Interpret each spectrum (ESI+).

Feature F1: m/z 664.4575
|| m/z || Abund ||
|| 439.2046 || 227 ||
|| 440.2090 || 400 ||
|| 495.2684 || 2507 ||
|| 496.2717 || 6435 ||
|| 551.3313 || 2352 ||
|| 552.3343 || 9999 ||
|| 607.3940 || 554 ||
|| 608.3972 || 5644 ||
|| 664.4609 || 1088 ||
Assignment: Best ion formula, uncertain: C42H64O4P+. What was isolated is the M+1 isotope of that ion. Retention time: 1307 s.

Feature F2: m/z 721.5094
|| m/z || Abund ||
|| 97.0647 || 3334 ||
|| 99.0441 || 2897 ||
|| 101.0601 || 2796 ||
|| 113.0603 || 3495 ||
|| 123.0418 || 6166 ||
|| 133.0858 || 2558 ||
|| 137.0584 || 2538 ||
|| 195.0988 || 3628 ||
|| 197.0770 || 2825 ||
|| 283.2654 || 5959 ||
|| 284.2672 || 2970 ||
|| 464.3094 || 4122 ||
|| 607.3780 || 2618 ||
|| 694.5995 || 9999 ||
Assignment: Best ion formula, uncertain: C38H73O12+. A better scan would help confirm this. Retention time: 1308 s.

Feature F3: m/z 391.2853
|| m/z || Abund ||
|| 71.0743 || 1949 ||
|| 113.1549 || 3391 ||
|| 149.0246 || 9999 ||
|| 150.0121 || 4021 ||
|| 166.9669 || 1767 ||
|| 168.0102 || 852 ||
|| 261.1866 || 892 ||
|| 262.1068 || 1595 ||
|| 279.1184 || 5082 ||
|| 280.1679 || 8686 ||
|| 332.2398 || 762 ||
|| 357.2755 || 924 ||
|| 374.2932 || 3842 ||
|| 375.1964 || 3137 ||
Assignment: Best ion formula, uncertain: C24H39O4+. Retention time: 1312 s.

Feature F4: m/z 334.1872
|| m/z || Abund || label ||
|| 97.0648 || 4911 || C6H9O+ ||
|| 99.0439 || 3743 || C5H7O2+ ||
|| 101.0598 || 2996 || C5H9O2+ ||
|| 109.0652 || 1333 || C7H9O+ ||
|| 113.0597 || 2342 || C6H9O2+ ||
|| 115.0755 || 2912 || C6H11O2+ ||
|| 123.0814 || 1768 || C8H11O+ ||
|| 131.0704 || 1163 || C6H11O3+ ||
|| 157.0862 || 1540 || C8H13O3+ (loss of C7H15NO4) ||
|| 169.0867 || 3056 || C9H13O3+ (loss of C6H15NO4) ||
|| 215.1286 || 9999 || C11H19O4+ (loss of C4H9NO3) ||
|| 241.2734 || 2706 ||  ||
|| 316.1901 || 1714 ||  ||
|| 316.2259 || 1728 ||  ||
Assignment: Best ion formula, uncertain: C15H28NO7+. The call may need more than this one scan. (p = 0.82). Retention time: 1314 s.

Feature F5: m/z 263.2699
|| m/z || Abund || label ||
|| 104.9925 || 922 ||  ||
|| 132.1387 || 9999 || C7H18NO+ (loss of C7H17NO) ||
|| 146.1548 || 205 ||  ||
|| 245.1544 || 229 ||  ||
Assignment: Best ion formula, uncertain: C14H35N2O2+. (p = 0.74). Retention time: 1316 s.

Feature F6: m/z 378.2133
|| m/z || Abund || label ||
|| 95.0850 || 3042 || C7H11+ ||
|| 97.0647 || 5824 || C6H9O+ ||
|| 99.0440 || 9999 || C5H7O2+ ||
|| 101.0595 || 5368 || C5H9O2+ ||
|| 109.0655 || 3437 || C7H9O+ ||
|| 113.0603 || 4765 || C6H9O2+ ||
|| 115.0757 || 5090 || C6H11O2+ ||
|| 123.0814 || 4725 || C8H11O+ ||
|| 141.0910 || 5228 || C8H13O2+ ||
|| 142.0990 || 4946 ||  ||
|| 257.9932 || 3034 ||  ||
|| 318.0200 || 3675 ||  ||
|| 341.2562 || 3023 ||  ||
|| 360.2701 || 4153 ||  ||
Assignment: Best ion formula, uncertain: C17H32NO8+. The call may need more than this one scan. (p = 0.72). Retention time: 1317 s.

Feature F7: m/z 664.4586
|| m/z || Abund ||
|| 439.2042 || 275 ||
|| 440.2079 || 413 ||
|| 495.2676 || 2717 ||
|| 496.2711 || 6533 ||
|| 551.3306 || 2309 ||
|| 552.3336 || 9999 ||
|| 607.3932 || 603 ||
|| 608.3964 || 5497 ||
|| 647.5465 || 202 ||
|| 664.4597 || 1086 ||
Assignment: Best ion formula, uncertain: C42H64O4P+. What was isolated is the M+1 isotope of that ion. Retention time: 1318 s.

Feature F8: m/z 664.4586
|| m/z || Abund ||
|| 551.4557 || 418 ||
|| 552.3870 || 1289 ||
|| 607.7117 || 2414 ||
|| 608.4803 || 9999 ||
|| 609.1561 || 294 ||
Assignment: Best ion formula, uncertain: C42H64O4P+. What was isolated is the M+1 isotope of that ion. Retention time: 1319 s.

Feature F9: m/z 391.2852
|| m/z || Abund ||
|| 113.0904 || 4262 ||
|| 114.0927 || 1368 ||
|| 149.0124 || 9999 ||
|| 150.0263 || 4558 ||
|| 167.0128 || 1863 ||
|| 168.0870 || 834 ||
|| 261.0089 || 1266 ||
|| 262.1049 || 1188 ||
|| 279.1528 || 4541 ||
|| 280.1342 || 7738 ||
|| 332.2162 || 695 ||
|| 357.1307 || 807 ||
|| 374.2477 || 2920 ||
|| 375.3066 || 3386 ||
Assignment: Best ion formula, uncertain: C24H39O4+. Much of the strong signal is not assigned to this ion. Retention time: 1324 s.

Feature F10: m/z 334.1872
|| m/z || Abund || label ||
|| 91.0543 || 870 || C7H7+ ||
|| 97.0648 || 2216 || C6H9O+ ||
|| 99.0443 || 2898 || C5H7O2+ ||
|| 101.0597 || 2551 || C5H9O2+ ||
|| 113.0600 || 1696 || C6H9O2+ ||
|| 115.0751 || 1637 || C6H11O2+ ||
|| 131.0709 || 1448 || C6H11O3+ ||
|| 149.0605 || 795 || C9H9O2+ (loss of C6H19NO5) ||
|| 169.0864 || 1578 || C9H13O3+ (loss of C6H15NO4) ||
|| 215.1284 || 9999 || C11H19O4+ (loss of C4H9NO3) ||
|| 241.2733 || 1601 ||  ||
|| 273.9959 || 810 ||  ||
|| 316.1809 || 908 ||  ||
|| 316.2593 || 819 ||  ||
Assignment: Best ion formula, uncertain: C15H28NO7+. A better scan would help confirm this. (p = 0.69). Retention time: 1324 s.

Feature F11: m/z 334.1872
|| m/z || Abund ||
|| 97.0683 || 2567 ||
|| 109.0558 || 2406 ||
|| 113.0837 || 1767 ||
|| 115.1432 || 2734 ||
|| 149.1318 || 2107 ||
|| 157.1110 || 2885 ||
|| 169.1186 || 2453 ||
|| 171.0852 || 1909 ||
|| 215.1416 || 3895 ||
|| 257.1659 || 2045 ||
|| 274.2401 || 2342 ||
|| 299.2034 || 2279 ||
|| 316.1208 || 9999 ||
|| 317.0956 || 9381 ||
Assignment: Best ion formula, uncertain: C15H28NO7+. A better scan would help confirm this. Retention time: 1325 s.

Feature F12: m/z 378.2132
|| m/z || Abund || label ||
|| 97.0652 || 7764 || C6H9O+ ||
|| 99.0442 || 9999 || C5H7O2+ ||
|| 101.0599 || 4958 || C5H9O2+ ||
|| 109.0639 || 2361 ||  ||
|| 113.0603 || 4153 || C6H9O2+ ||
|| 115.0760 || 4475 || C6H11O2+ ||
|| 123.0811 || 2892 || C8H11O+ ||
|| 131.0706 || 2330 || C6H11O3+ ||
|| 139.0773 || 2548 ||  ||
|| 142.1000 || 4155 ||  ||
|| 152.9864 || 2725 ||  ||
|| 360.1161 || 2509 ||  ||
|| 360.3072 || 2541 ||  ||
Assignment: Best ion formula, uncertain: C17H32NO8+. A better scan would help confirm this. (p = 0.79). Retention time: 1326 s.

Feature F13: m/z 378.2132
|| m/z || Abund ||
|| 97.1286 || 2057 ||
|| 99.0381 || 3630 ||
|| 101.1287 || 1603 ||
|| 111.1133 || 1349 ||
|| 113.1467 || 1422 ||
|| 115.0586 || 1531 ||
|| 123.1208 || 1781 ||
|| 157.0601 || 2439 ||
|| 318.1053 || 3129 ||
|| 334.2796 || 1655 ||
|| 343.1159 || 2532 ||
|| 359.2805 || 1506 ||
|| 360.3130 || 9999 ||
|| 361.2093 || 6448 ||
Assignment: Best ion formula, uncertain: C17H32NO8+. A better scan would help confirm this. Retention time: 1327 s.

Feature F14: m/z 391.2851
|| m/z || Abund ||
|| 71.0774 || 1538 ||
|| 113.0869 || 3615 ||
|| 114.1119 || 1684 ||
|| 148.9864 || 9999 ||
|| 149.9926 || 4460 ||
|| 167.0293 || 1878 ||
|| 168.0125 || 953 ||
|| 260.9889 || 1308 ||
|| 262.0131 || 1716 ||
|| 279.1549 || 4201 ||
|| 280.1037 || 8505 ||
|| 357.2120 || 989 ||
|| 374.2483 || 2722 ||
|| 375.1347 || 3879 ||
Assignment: Best ion formula, uncertain: C24H39O4+. Much of the strong signal is not assigned to this ion. Retention time: 1332 s.

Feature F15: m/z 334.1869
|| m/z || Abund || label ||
|| 97.0649 || 3011 || C6H9O+ ||
|| 99.0442 || 3140 || C5H7O2+ ||
|| 101.0599 || 1525 || C5H9O2+ ||
|| 109.0648 || 2686 || C7H9O+ ||
|| 113.0603 || 2472 || C6H9O2+ ||
|| 115.0755 || 1802 || C6H11O2+ ||
|| 123.0810 || 1556 || C8H11O+ ||
|| 131.0710 || 1780 || C6H11O3+ ||
|| 157.0858 || 1267 || C8H13O3+ (loss of C7H15NO4) ||
|| 169.0864 || 1821 || C9H13O3+ (loss of C6H15NO4) ||
|| 193.0106 || 1099 ||  ||
|| 215.1285 || 9999 || C11H19O4+ (loss of C4H9NO3) ||
|| 240.2676 || 1058 ||  ||
|| 241.2721 || 2117 ||  ||
Assignment: Best ion formula, uncertain: C15H28NO7+. A better scan would help confirm this. (p = 0.70). Retention time: 1333 s.

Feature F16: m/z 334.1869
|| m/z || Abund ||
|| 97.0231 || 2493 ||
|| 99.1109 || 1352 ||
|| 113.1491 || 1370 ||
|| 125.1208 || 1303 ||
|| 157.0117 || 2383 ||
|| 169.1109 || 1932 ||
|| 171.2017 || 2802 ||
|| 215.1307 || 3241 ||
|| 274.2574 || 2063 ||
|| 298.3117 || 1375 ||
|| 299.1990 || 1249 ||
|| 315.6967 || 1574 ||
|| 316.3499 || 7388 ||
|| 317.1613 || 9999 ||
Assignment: Best ion formula, uncertain: C15H28NO7+. A better scan would help confirm this. Retention time: 1334 s.

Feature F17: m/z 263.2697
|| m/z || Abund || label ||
|| 104.9924 || 927 ||  ||
|| 132.1386 || 9999 || C7H18NO+ (loss of C7H17NO) ||
|| 245.1538 || 200 ||  ||
Assignment: Best ion formula, uncertain: C14H35N2O2+. (p = 0.74). Retention time: 1334 s.

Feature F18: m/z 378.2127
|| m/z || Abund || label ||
|| 97.0649 || 7027 || C6H9O+ ||
|| 99.0443 || 9999 || C5H7O2+ ||
|| 101.0593 || 4820 || C5H9O2+ ||
|| 111.0812 || 2726 || C7H11O+ ||
|| 113.0601 || 5218 || C6H9O2+ ||
|| 115.0759 || 6474 || C6H11O2+ ||
|| 125.0030 || 2216 ||  ||
|| 141.0913 || 6729 || C8H13O2+ ||
|| 157.0852 || 3753 ||  ||
|| 218.8585 || 3086 ||  ||
|| 318.0163 || 3237 ||  ||
|| 360.2168 || 2845 ||  ||
Assignment: Best ion formula, uncertain: C17H32NO8+. A better scan would help confirm this. (p = 0.79). Retention time: 1336 s.

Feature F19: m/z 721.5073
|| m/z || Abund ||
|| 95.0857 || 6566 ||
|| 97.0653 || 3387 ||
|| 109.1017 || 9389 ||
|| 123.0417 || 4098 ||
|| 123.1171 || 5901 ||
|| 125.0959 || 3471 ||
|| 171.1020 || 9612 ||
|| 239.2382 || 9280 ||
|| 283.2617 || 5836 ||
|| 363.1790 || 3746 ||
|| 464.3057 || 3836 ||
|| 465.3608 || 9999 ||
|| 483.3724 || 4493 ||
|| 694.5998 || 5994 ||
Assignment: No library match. Formula: undetermined. Low-mass fragments fit 171.1020 C9H15O3+, 125.0959 C8H13O+, 123.1171 C9H15+, 109.1017 C8H13+, 97.0653 C6H9O+, 95.0857 C7H11+. Retention time: 1336 s.

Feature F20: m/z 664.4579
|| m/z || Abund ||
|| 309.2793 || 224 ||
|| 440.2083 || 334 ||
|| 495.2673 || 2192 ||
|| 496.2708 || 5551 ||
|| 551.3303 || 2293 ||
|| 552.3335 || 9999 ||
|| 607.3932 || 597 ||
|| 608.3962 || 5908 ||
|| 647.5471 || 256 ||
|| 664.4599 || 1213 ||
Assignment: Best ion formula, uncertain: C42H64O4P+. What was isolated is the M+1 isotope of that ion. Retention time: 1338 s.

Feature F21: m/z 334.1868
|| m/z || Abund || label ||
|| 91.0538 || 1217 || C7H7+ ||
|| 97.0647 || 3174 || C6H9O+ ||
|| 99.0441 || 2187 || C5H7O2+ ||
|| 101.0599 || 1279 || C5H9O2+ ||
|| 109.1011 || 903 || C8H13+ ||
|| 111.0440 || 1102 || C6H7O2+ ||
|| 113.0600 || 2116 || C6H9O2+ ||
|| 115.0762 || 2126 || C6H11O2+ ||
|| 131.0705 || 948 || C6H11O3+ ||
|| 157.0846 || 891 ||  ||
|| 169.0862 || 1957 || C9H13O3+ (loss of C6H15NO4) ||
|| 215.1287 || 9999 || C11H19O4+ (loss of C4H9NO3) ||
|| 241.2727 || 2059 ||  ||
|| 246.1132 || 834 || C14H16NO3+ (loss of CH12O4) ||
Assignment: Best ion formula, uncertain: C15H28NO7+. A better scan would help confirm this. (p = 0.70). Retention time: 1342 s.

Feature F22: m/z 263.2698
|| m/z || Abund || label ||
|| 104.9924 || 868 ||  ||
|| 132.1386 || 9999 || C7H18NO+ (loss of C7H17NO) ||
|| 146.1543 || 210 ||  ||
|| 245.1543 || 264 ||  ||
Assignment: Best ion formula, uncertain: C14H35N2O2+. (p = 0.74). Retention time: 1344 s.

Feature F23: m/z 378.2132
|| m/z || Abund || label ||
|| 97.0649 || 4348 || C6H9O+ ||
|| 99.0442 || 9999 || C5H7O2+ ||
|| 115.0753 || 5021 || C6H11O2+ ||
|| 123.0808 || 3536 || C8H11O+ ||
|| 141.0914 || 4345 || C8H13O2+ ||
|| 187.8189 || 1713 ||  ||
|| 230.1826 || 2251 ||  ||
|| 257.9971 || 3453 ||  ||
|| 273.0857 || 2106 ||  ||
|| 276.0079 || 2593 ||  ||
|| 316.2989 || 1860 ||  ||
|| 318.0235 || 3071 ||  ||
Assignment: Best ion formula, uncertain: C17H32NO8+. (p = 0.64). Retention time: 1345 s.

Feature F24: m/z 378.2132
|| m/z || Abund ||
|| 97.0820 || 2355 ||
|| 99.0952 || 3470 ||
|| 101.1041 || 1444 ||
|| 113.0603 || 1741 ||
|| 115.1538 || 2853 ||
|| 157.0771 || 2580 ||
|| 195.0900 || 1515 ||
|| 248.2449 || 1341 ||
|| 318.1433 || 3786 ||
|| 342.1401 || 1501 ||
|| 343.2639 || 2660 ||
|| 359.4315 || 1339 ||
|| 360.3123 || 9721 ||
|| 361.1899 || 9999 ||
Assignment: Best ion formula, uncertain: C17H32NO8+. A better scan would help confirm this. Retention time: 1346 s.

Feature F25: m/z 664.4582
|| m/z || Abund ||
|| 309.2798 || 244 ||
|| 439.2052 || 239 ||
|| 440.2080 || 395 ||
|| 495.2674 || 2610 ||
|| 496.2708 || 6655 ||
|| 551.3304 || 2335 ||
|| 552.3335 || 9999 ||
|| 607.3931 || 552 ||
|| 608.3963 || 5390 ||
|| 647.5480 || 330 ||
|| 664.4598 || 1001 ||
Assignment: Best ion formula, uncertain: C42H64O4P+. What was isolated is the M+1 isotope of that ion. Retention time: 1347 s.

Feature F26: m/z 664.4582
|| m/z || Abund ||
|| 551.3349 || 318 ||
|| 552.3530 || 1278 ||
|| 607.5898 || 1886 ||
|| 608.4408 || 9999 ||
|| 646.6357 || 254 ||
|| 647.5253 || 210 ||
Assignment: Best ion formula, uncertain: C42H64O4P+. What was isolated is the M+1 isotope of that ion. Retention time: 1348 s.

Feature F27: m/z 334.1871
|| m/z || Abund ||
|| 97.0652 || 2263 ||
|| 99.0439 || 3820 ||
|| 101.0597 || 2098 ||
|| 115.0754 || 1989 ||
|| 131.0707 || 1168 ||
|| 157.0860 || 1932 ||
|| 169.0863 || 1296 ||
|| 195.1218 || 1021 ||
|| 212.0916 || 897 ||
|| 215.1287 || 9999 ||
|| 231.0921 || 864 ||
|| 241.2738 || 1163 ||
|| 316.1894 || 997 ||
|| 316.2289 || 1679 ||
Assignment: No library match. Tentative formulas, best first: C15H28NO7+ (62% of fragment height). Assuming C15H28NO7+: fragments: 215.1287 C11H19O4+, 169.0863 C9H13O3+, 157.0860 C8H13O3+, 131.0707 C6H11O3+, 115.0754 C6H11O2+, 101.0597 C5H9O2+, 99.0439 C5H7O2+, 97.0652 C6H9O+. Retention time: 1352 s.

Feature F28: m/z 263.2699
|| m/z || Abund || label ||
|| 104.9925 || 789 ||  ||
|| 132.1388 || 9999 || C7H18NO+ (loss of C7H17NO) ||
|| 245.1540 || 203 ||  ||
Assignment: Best ion formula, uncertain: C14H35N2O2+. (p = 0.74). Retention time: 1353 s.

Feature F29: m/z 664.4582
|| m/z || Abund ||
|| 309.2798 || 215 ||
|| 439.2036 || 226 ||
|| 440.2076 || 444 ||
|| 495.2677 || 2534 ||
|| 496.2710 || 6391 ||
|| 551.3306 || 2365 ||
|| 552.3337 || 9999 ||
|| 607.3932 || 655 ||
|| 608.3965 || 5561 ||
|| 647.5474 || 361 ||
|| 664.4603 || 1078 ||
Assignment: Best ion formula, uncertain: C42H64O4P+. What was isolated is the M+1 isotope of that ion. Retention time: 1355 s.

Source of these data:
MS platform: LTQ Velos ETD
Study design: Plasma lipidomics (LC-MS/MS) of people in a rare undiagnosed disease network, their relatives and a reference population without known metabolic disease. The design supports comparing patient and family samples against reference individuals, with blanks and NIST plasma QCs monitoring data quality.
Run type: blank
Method: LC-MS/MS lipidomics positive mode
Dataset: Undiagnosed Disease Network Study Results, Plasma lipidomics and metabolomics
